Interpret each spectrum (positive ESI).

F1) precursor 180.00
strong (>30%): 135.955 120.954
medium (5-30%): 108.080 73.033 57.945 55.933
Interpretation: Reads as inorganic or metal-containing ion. A better scan would help confirm this. Observed at 1.5 min.

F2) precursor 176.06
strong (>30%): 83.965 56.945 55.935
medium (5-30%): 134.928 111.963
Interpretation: Reads as inorganic or metal-containing ion. A better scan would help confirm this. Observed at 1.6 min.

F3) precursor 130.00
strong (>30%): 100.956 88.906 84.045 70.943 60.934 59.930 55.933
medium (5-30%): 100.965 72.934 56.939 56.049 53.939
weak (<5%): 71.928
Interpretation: Reads as inorganic or metal-containing ion. Observed at 1.5 min.

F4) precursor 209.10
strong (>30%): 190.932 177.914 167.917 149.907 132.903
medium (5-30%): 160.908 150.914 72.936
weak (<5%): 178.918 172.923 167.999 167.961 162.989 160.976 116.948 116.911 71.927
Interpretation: Reads as inorganic or metal-containing ion. Observed at 1.5 min.

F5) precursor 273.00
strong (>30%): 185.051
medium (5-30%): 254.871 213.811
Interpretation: Reads as inorganic or metal-containing ion. A better scan would help confirm this. Observed at 1.6 min.

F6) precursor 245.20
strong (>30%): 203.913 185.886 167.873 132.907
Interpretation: Reads as inorganic or metal-containing ion. A better scan would help confirm this. Observed at 1.5 min.

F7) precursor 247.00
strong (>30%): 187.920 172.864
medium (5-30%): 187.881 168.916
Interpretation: Reads as inorganic or metal-containing ion. A better scan would help confirm this. Observed at 1.6 min.

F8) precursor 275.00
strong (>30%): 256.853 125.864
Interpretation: Reads as inorganic or metal-containing ion. Observed at 1.6 min.

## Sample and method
Acquired on: ABI Sciex 5600 TripleTOF
Run type: standard
Run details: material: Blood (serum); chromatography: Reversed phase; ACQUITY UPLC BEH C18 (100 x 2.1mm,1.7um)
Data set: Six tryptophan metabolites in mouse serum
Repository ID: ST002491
